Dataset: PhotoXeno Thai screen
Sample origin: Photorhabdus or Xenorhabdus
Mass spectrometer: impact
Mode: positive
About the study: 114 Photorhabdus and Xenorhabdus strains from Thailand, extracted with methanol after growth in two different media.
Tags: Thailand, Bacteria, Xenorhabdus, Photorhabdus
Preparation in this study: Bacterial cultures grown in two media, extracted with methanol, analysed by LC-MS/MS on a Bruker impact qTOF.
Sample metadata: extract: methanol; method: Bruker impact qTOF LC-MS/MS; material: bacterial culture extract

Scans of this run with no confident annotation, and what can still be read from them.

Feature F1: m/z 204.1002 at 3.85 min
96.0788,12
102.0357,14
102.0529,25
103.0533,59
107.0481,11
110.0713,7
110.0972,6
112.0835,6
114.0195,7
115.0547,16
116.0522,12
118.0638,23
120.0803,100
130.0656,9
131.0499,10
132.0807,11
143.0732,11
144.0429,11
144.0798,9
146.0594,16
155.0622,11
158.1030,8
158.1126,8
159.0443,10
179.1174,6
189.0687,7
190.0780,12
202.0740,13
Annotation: Tentative composition C12H14NO2+. Estimated probability 0.69.
Peaks:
- 96.0788: C6H10N+
- 102.0529: C4H8NO2+
- 103.0533: C8H7+
- 107.0481: C7H7O+ (loss of C5H7NO)
- 115.0547: C9H7+ (loss of C3H7NO2)
- 118.0638: C8H8N+ (loss of C4H6O2)
- 120.0803: C8H10N+ (loss of C4H4O2)
- 130.0656: C9H8N+ (loss of C3H6O2)
- 131.0499: C9H7O+ (loss of C3H7NO)
- 132.0807: C9H10N+ (loss of C3H4O2)
- 144.0429: C9H6NO+ (loss of C3H8O)
- 144.0798: C10H10N+ (loss of C2H4O2)
- 146.0594: C9H8NO+ (loss of C3H6O)
- 159.0443: C10H7O2+ (loss of C2H7N)

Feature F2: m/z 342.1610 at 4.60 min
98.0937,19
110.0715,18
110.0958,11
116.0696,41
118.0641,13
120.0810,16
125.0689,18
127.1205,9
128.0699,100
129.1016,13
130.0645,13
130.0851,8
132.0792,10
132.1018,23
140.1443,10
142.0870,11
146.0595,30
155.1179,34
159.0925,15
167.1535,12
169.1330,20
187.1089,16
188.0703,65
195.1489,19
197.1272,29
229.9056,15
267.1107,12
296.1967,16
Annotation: Small ions: 142.0870 C7H12NO2+, 140.1443 C9H18N+, 127.1205 C7H15N2+, 116.0696 C5H10NO2+. Formula: undetermined. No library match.

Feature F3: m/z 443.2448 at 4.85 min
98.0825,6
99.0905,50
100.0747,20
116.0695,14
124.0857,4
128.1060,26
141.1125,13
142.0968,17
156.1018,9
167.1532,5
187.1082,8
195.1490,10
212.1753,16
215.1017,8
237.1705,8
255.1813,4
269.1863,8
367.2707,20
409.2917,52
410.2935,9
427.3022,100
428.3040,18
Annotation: Small ions: 116.0695 C5H10NO2+, 99.0905 C5H11N2+. Formula: undetermined. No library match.

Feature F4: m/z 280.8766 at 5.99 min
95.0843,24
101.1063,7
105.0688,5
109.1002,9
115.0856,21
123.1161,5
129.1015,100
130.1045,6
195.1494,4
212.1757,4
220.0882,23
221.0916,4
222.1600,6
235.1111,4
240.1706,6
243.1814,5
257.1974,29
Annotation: Formula: undetermined. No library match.

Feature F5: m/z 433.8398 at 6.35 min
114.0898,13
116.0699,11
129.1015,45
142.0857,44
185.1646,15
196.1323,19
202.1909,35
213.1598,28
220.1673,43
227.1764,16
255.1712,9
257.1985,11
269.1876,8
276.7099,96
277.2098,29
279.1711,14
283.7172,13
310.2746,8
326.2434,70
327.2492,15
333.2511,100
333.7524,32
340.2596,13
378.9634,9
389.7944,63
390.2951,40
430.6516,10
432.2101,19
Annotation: Small ions: 116.0699 C5H10NO2+. Formula: undetermined. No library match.

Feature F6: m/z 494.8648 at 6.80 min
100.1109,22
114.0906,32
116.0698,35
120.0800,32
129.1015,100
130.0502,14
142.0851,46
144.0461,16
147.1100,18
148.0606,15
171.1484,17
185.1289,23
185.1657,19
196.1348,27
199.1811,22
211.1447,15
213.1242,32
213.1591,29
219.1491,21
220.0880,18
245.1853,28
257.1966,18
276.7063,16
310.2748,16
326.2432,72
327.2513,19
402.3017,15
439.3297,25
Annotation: Small ions: 116.0698 C5H10NO2+, 100.1109 C6H14N+. Formula: undetermined. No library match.

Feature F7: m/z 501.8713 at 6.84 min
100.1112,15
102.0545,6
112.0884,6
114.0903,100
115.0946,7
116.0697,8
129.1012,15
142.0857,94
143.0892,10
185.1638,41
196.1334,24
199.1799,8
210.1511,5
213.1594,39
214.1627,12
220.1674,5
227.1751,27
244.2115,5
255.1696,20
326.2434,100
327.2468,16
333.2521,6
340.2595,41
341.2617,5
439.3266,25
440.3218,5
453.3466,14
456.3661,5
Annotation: Small ions: 116.0697 C5H10NO2+, 102.0545 C4H8NO2+, 100.1112 C6H14N+. Formula: undetermined. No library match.

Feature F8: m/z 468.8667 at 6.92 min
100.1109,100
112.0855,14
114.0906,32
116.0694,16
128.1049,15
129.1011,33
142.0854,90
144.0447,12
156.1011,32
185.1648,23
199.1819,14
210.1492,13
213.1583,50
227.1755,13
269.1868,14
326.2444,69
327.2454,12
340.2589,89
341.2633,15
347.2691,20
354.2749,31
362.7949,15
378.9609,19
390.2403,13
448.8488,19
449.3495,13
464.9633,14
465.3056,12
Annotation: Small ions: 116.0694 C5H10NO2+, 100.1109 C6H14N+. Formula: undetermined. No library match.

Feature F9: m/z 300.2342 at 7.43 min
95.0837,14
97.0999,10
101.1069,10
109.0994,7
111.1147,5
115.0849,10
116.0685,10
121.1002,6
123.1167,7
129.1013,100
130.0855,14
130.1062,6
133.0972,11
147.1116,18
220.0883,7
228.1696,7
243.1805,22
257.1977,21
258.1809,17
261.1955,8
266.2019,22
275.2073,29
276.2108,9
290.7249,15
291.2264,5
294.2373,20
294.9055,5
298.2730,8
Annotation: Small ions: 123.1167 C9H15+, 115.0849 C5H11N2O+, 111.1147 C8H15+, 101.1069 C5H13N2+, 97.0999 C7H13+. Formula: undetermined. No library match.

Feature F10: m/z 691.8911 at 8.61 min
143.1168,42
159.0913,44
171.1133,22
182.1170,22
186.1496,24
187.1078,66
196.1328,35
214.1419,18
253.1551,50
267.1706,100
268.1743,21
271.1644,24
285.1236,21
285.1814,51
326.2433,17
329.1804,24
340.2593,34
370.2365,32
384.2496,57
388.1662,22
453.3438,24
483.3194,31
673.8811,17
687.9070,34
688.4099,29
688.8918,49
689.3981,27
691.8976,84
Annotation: Mass differences fit H2O to 673.8811. Formula: undetermined. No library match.

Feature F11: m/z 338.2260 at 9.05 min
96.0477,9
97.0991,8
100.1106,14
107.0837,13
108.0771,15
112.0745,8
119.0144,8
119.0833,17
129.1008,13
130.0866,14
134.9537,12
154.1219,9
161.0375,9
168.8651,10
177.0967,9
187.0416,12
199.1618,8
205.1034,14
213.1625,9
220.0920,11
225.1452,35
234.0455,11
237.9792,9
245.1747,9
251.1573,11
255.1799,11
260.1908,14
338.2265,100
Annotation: Small ions: 100.1106 C6H14N+, 97.0991 C7H13+. Formula candidates: C14H32N3O6+ (68% of fragment height). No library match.

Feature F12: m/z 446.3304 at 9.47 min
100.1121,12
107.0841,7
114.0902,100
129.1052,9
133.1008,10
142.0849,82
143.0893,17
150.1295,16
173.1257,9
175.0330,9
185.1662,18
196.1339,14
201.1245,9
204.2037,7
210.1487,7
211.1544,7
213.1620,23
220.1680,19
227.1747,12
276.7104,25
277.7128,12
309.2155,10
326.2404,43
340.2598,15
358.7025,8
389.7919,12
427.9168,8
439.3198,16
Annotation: Small ions: 100.1121 C6H14N+. Formula: undetermined. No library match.

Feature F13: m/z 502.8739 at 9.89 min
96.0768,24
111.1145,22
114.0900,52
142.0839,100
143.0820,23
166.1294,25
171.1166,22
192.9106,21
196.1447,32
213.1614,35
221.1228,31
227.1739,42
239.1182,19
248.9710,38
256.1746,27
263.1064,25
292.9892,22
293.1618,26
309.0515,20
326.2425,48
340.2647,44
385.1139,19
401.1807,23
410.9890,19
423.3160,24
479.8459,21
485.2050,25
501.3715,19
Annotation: Small ions: 111.1145 C8H15+. Formula: undetermined. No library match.
